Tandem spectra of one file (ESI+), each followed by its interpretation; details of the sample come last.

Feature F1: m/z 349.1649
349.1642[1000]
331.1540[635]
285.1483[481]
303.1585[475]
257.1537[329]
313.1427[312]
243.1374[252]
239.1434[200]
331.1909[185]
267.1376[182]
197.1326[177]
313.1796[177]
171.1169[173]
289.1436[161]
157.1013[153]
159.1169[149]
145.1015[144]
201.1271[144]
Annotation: Fragments with one fitting formula: 171.1169 C13H15+, 159.1169 C12H15+, 157.1013 C12H13+, 145.1015 C11H13+. No formula scored well. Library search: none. tR 370 s.

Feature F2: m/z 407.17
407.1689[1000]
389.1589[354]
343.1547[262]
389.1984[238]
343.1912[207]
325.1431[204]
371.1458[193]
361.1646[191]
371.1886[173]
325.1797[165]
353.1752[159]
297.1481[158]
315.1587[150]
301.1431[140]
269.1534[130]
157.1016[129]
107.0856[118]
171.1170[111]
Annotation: Fragments with one fitting formula: 171.1170 C13H15+, 157.1016 C12H13+, 107.0856 C8H11+. No formula scored well. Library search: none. tR 377 s.

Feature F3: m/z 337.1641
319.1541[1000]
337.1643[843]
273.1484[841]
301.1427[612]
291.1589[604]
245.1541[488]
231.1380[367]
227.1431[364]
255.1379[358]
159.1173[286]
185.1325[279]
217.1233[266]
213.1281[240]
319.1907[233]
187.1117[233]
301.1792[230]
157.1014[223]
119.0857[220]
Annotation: Fragments with one fitting formula: 159.1173 C12H15+, 157.1014 C12H13+, 119.0857 C9H11+. No formula scored well. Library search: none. tR 376 s.

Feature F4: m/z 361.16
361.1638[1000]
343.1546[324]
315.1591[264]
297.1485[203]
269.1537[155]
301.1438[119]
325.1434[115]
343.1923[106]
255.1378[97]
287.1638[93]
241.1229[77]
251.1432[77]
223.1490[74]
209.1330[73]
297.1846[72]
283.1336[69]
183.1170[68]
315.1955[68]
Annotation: No formula scored well. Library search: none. tR 376 s.

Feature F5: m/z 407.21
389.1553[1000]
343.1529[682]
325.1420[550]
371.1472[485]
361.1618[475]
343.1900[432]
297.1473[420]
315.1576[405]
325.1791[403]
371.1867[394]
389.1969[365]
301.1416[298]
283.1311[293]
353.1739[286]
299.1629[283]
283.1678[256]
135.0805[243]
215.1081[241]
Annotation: Fragments with one fitting formula: 135.0805 C9H11O+. No formula scored well. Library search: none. tR 374 s.

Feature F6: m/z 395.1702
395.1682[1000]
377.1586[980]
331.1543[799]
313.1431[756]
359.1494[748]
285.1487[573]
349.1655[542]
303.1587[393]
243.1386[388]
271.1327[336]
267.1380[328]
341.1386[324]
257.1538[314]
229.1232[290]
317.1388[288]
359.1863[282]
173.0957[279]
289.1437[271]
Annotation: No formula scored well. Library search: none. tR 361 s.

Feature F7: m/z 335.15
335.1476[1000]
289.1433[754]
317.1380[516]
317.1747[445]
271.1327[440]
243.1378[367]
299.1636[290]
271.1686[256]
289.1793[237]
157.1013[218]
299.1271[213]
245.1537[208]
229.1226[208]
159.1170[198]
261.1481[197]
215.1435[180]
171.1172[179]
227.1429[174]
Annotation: Fragments with one fitting formula: 171.1172 C13H15+, 159.1170 C12H15+, 157.1013 C12H13+. No formula scored well. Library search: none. tR 370 s.

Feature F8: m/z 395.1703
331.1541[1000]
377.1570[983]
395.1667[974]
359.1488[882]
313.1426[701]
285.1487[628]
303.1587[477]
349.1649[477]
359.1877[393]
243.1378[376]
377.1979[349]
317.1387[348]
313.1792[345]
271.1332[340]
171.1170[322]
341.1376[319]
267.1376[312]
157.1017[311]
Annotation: Fragments with one fitting formula: 171.1170 C13H15+, 157.1017 C12H13+. No formula scored well. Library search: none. tR 373 s.

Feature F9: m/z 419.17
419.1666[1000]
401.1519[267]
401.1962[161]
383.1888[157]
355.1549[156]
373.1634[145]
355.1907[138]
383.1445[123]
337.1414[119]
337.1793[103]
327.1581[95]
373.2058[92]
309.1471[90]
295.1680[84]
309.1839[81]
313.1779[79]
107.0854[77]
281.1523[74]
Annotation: Fragments with one fitting formula: 107.0854 C8H11+. No formula scored well. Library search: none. tR 367 s.

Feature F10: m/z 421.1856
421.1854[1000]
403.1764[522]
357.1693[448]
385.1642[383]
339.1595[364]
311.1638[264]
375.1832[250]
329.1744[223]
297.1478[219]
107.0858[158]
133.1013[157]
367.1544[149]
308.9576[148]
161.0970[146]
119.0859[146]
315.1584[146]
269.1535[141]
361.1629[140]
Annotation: Fragments with one fitting formula: 133.1013 C10H13+, 119.0859 C9H11+, 107.0858 C8H11+. No formula scored well. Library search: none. tR 360 s.

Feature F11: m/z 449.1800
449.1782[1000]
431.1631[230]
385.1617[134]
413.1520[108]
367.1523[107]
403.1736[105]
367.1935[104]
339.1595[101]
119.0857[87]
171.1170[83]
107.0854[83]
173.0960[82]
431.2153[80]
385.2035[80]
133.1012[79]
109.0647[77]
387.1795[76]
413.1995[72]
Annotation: Fragments with one fitting formula: 171.1170 C13H15+, 133.1012 C10H13+, 119.0857 C9H11+, 109.0647 C7H9O+, 107.0854 C8H11+. No formula scored well. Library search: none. tR 360 s.

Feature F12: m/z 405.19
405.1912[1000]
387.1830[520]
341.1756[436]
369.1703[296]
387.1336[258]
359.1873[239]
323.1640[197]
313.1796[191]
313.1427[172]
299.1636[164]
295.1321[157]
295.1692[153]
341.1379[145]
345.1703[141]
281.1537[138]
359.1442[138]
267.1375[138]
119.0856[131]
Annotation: Fragments with one fitting formula: 119.0856 C9H11+. No formula scored well. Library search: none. tR 372 s.

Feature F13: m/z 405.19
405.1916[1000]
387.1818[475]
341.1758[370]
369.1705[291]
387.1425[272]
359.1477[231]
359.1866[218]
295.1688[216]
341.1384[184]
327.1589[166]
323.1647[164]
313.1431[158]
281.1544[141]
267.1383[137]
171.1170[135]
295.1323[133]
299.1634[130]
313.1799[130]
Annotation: Fragments with one fitting formula: 171.1170 C13H15+. No formula scored well. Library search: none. tR 366 s.

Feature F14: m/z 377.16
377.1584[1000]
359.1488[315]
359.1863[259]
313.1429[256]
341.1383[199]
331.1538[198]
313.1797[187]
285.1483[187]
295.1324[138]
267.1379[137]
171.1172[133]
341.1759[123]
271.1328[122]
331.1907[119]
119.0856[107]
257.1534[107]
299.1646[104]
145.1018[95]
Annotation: Fragments with one fitting formula: 171.1172 C13H15+, 145.1018 C11H13+, 119.0856 C9H11+. No formula scored well. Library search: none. tR 375 s.

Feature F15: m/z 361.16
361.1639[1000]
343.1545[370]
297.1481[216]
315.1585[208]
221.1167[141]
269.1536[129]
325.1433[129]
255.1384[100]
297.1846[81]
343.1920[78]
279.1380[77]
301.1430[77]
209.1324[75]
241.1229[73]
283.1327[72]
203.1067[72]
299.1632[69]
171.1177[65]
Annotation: No formula scored well. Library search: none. tR 363 s.

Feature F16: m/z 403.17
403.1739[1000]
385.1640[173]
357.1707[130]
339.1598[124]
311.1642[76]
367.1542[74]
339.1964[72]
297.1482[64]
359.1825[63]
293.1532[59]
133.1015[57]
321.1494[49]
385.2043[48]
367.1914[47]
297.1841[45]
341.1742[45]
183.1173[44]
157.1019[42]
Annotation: Reads as metal adduct ion. Confidence 0.52. tR 376 s.

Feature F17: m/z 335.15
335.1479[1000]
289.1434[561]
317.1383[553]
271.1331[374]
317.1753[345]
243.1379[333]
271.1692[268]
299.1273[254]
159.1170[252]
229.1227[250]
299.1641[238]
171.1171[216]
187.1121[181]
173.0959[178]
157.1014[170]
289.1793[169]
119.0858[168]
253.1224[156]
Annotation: Fragments with one fitting formula: 173.0959 C12H13O+, 171.1171 C13H15+, 159.1170 C12H15+, 157.1014 C12H13+, 119.0858 C9H11+. No formula scored well. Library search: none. tR 364 s.

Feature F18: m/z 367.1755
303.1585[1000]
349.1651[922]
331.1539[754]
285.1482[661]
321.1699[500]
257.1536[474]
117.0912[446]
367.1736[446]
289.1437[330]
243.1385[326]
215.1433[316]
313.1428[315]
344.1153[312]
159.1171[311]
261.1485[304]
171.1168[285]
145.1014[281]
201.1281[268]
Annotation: Fragments with one fitting formula: 171.1168 C13H15+, 159.1171 C12H15+, 145.1014 C11H13+, 117.0912 C6H13O2+. No formula scored well. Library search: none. tR 371 s.

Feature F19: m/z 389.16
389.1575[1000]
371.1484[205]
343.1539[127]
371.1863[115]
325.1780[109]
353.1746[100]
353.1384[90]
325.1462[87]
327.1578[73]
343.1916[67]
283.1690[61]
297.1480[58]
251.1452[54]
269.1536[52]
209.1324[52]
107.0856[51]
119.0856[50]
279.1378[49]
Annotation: Fragments with one fitting formula: 119.0856 C9H11+, 107.0856 C8H11+. No formula scored well. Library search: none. tR 363 s.

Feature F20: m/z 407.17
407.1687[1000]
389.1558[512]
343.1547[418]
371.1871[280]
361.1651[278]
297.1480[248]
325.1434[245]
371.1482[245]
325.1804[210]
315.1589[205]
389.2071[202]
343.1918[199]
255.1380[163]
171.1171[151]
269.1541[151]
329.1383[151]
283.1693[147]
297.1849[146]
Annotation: Fragments with one fitting formula: 171.1171 C13H15+. No formula scored well. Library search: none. tR 370 s.

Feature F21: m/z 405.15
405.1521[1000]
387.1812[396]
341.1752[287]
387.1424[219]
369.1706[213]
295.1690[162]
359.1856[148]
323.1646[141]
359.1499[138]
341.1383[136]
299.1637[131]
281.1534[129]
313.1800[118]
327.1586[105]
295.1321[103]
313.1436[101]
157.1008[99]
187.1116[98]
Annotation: No formula scored well. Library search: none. tR 365 s.

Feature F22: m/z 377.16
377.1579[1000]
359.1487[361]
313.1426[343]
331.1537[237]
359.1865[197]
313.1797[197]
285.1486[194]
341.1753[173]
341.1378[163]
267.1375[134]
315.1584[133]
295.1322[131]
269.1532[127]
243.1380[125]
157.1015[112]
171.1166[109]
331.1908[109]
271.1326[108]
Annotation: Fragments with one fitting formula: 171.1166 C13H15+, 157.1015 C12H13+. No formula scored well. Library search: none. tR 368 s.

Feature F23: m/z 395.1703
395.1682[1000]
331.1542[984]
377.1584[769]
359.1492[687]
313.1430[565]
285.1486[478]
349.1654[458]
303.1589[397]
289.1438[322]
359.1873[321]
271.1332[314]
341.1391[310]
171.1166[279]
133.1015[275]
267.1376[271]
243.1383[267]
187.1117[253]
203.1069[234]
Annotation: Fragments with one fitting formula: 171.1166 C13H15+, 133.1015 C10H13+. No formula scored well. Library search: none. tR 367 s.

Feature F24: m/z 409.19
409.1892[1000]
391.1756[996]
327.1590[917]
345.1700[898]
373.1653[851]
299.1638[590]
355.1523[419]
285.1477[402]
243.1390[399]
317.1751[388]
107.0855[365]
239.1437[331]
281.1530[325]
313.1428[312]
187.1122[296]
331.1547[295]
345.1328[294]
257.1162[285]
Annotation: Reads as calcium adduct ion (CaC17H36NO5Cl+). Confidence 0.52. tR 374 s.

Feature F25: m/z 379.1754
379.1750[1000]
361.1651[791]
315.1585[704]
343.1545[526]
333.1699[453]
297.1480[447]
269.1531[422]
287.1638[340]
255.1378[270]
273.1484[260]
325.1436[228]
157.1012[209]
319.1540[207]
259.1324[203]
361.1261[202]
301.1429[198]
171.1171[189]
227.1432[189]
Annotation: Fragments with one fitting formula: 171.1171 C13H15+, 157.1012 C12H13+. No formula scored well. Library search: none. tR 362 s.

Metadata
Source given for the study: environmental samples
Instrument: Q Exactive
Latitude and longitude as deposited: 34.85 N, 121.46 W
Method: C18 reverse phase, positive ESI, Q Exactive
Material: seawater dissolved organic matter
Extract: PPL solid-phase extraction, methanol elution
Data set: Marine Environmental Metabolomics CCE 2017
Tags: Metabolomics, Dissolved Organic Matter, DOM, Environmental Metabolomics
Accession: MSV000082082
